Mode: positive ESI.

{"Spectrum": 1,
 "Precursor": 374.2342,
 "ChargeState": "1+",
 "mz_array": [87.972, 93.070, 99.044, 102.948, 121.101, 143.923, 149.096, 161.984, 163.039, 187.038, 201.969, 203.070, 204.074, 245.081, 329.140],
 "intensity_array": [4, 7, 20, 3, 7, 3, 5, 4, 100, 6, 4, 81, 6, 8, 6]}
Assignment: Candidate ion formulas, none certain: C22H32NO4+, score 0.13. Fragments with one fitting formula: 149.096 C10H13O+, 121.101 C9H13+, 99.044 C5H7O2+, 93.070 C7H9+. RT = 8.6 min

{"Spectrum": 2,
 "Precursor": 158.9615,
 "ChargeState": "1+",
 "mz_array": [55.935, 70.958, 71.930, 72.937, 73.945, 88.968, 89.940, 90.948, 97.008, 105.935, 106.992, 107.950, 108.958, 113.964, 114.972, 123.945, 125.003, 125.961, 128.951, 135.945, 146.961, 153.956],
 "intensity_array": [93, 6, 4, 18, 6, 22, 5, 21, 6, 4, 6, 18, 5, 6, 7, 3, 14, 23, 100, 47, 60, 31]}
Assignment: Reads as inorganic or metal-containing ion. RT = 8.7 min

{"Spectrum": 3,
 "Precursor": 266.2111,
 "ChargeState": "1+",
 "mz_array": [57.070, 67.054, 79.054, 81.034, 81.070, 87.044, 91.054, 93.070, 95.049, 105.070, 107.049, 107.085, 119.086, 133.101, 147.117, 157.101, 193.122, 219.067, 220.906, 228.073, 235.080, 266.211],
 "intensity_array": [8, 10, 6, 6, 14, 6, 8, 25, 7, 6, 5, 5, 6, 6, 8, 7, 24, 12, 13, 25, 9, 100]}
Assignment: The ion is C16H28NO2+. RT = 8.7 min.
Peaks: 266.211 = C16H28NO2+ precursor; 193.122 = C12H17O2+ (loss of C4H11N); 147.117 = C11H15+; 133.101 = C10H13+; 119.086 = C9H11+; 107.085 = C8H11+; 107.049 = C7H7O+; 105.070 = C8H9+; 95.049 = C6H7O+; 93.070 = C7H9+; 91.054 = C7H7+; 87.044 = C4H7O2+; 81.070 = C6H9+; 81.034 = C5H5O+; 79.054 = C6H7+; 67.054 = C5H7+; 57.070 = C4H9+

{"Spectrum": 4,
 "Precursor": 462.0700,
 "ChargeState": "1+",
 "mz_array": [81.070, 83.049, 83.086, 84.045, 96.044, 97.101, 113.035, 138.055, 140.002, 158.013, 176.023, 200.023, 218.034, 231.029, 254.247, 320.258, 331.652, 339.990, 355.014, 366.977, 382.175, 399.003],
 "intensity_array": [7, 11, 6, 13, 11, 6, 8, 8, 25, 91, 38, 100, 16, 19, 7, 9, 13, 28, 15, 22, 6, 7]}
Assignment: Fragments with one fitting formula: 138.055 C7H8NO2+, 113.035 C4H5N2O2+, 97.101 C7H13+, 96.044 C5H6NO+, 84.045 C4H6NO+, 83.086 C6H11+, 83.049 C5H7O+, 81.070 C6H9+. RT = 8.7 min

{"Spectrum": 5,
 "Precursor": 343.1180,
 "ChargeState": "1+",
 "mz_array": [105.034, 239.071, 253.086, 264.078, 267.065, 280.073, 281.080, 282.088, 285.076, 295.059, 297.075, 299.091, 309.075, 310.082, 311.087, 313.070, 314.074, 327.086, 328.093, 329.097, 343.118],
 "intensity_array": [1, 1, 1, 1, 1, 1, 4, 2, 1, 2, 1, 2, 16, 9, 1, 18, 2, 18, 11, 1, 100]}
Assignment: Likely formula C19H18O6 ([M+H]+, ion C19H19O6+). Likely class: Flavonoids. RT = 8.7 min.
Peaks: 343.118 = C19H19O6+ precursor; 328.093 = C18H16O6+•; 327.086 = C18H15O6+ (loss of CH4); 313.070 = C17H13O6+ (loss of C2H6); 310.082 = C18H14O5+•; 309.075 = C18H13O5+ (loss of CH6O); 299.091 = C17H15O5+ (loss of C2H4O); 297.075 = C17H13O5+ (loss of C2H6O); 285.076 = C16H13O5+ (loss of C3H6O); 282.088 = C17H14O4+•; 281.080 = C17H13O4+ (loss of C2H6O2); 267.065 = C16H11O4+ (loss of C3H8O2); 253.086 = C16H13O3+ (loss of C3H6O3)
Candidates for C19H18O6 [M+H]+, with the chance of each: zapotin, COc1cccc(OC)c1-c1cc(=O)c2c(OC)c(OC)ccc2o1 11%; something else 89%

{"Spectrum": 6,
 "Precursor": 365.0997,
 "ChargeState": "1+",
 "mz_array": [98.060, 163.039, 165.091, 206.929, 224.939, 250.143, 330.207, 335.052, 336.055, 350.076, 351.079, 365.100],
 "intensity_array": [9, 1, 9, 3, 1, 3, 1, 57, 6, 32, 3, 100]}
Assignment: [M+Na]+ of C19H18O6; a weak lead is 6-Demethoxytangeretin, COc1ccc(-c2cc(=O)c3c(OC)cc(OC)c(OC)c3o2)cc1 or something close to it. RT = 8.7 min.
Peaks: 365.100 = C19H18NaO6+ precursor; 350.076 = C18H15NaO6+•; 335.052 = C17H12NaO6+ (loss of C2H6); 165.091 = C10H13O2+
Candidates for C19H18O6 [M+Na]+, with the chance of each: Scutellarein tetramethyl ether, COc1ccc(-c2cc(=O)c3c(OC)c(OC)c(OC)cc3o2)cc1 30%; 6-Demethoxytangeretin, COc1ccc(-c2cc(=O)c3c(OC)cc(OC)c(OC)c3o2)cc1 7%; something else 63%

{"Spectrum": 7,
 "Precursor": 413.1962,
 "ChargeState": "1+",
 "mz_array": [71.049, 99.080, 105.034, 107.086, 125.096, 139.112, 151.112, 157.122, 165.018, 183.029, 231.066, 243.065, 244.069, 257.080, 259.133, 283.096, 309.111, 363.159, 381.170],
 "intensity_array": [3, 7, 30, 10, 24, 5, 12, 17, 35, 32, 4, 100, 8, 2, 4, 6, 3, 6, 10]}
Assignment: Tentative composition C24H29O6+. This ion alone may not settle the call. RT = 8.7 min.
Peaks: 381.170 = C23H25O5+ (loss of CH4O); 363.159 = C23H23O4+ (loss of CH6O2); 283.096 = C17H15O4+; 243.065 = C14H11O4+; 231.066 = C13H11O4+; 183.029 = C8H7O5+; 165.018 = C8H5O4+; 157.122 = C9H17O2+; 151.112 = C10H15O+; 139.112 = C9H15O+; 125.096 = C8H13O+; 107.086 = C8H11+; 105.034 = C7H5O+; 99.080 = C6H11O+

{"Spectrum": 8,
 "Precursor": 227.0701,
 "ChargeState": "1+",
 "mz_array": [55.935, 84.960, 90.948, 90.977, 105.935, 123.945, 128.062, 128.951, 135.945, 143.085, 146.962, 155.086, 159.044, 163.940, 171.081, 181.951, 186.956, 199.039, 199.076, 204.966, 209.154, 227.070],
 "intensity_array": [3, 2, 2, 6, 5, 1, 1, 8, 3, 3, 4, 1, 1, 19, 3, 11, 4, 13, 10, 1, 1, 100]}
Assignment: Tentative composition C14H11O3+. RT = 8.6 min

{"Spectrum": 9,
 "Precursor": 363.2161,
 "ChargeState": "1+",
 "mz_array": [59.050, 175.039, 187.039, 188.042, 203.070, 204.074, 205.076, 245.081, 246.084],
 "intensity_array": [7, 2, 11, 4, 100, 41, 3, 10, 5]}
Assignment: Tentative composition C21H31O5+. RT = 8.6 min.
Peaks: 203.070 = C12H11O3+; 187.039 = C11H7O3+; 59.050 = C3H7O+

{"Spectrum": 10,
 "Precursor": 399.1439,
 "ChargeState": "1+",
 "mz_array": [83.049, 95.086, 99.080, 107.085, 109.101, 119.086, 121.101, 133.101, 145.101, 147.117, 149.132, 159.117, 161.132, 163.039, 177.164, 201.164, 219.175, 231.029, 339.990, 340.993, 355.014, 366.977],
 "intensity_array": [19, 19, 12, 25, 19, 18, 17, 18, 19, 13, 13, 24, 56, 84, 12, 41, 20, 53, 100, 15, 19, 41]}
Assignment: Tentative composition C22H23O7+. This ion alone may not settle the call. RT = 8.6 min.
Peaks: 231.029 = C12H7O5+; 163.039 = C9H7O3+; 161.132 = C12H17+; 159.117 = C12H15+; 149.132 = C11H17+; 147.117 = C11H15+; 145.101 = C11H13+; 133.101 = C10H13+; 121.101 = C9H13+; 119.086 = C9H11+; 109.101 = C8H13+; 107.085 = C8H11+; 99.080 = C6H11O+; 95.086 = C7H11+; 83.049 = C5H7O+

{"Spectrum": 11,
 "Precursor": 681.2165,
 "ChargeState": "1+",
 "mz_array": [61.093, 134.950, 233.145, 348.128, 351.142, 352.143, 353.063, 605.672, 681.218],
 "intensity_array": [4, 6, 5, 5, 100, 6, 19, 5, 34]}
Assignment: Likely formula C33H38O14 ([M+Na]+, ion C33H38NaO14+). This ion alone may not settle the call. RT = 8.7 min.
Peaks: 681.218 = C33H38NaO14+ precursor; 353.063 = C17H14NaO7+; 351.142 = C16H24NaO7+

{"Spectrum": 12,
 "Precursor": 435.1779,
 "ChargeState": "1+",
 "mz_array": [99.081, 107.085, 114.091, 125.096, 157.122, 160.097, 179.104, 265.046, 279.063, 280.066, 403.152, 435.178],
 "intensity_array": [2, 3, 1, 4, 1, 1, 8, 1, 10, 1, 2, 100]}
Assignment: Precursor loses CH4O to 403.152. Fragments with one fitting formula: 160.097 C7H14NO3+, 157.122 C9H17O2+, 125.096 C8H13O+, 107.085 C8H11+, 99.081 C6H11O+. RT = 8.7 min

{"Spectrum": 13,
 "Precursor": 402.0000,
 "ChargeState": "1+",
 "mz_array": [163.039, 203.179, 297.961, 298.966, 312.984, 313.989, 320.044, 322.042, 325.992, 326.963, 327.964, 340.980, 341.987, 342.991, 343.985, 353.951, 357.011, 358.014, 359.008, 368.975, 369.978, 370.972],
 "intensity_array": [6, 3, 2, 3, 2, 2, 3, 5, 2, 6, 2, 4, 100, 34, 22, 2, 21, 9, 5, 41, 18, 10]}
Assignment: Reads as inorganic or metal-containing ion. RT = 8.7 min

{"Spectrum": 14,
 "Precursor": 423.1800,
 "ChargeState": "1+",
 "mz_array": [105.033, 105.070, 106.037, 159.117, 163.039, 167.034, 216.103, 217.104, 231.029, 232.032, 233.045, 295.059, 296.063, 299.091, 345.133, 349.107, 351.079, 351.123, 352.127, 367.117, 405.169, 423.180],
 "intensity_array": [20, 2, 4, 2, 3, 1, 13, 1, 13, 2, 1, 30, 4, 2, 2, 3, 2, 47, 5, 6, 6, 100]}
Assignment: Likely formula C25H26O6 ([M+H]+, ion C25H27O6+). RT = 8.6 min.
Peaks: 423.180 = C25H27O6+ precursor; 405.169 = C25H25O5+ (loss of H2O); 367.117 = C21H19O6+ (loss of C4H8); 351.123 = C21H19O5+ (loss of C4H8O); 349.107 = C21H17O5+ (loss of C4H10O); 295.059 = C17H11O5+; 231.029 = C12H7O5+; 163.039 = C9H7O3+; 105.033 = C7H5O+

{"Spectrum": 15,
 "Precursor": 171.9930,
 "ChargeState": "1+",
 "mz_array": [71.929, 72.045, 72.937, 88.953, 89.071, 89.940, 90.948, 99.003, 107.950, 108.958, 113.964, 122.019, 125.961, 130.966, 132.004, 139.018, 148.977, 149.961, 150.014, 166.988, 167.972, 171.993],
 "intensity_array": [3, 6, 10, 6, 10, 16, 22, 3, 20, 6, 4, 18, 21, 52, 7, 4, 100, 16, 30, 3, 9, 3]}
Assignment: Reads as inorganic or metal-containing ion. RT = 8.7 min

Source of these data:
MS platform: Q-Exactive plus
Sample: run type: standard; material: NIH standard mixture; dose: concentration level 1; method: MS1 resolution 17K, TOP8
Project: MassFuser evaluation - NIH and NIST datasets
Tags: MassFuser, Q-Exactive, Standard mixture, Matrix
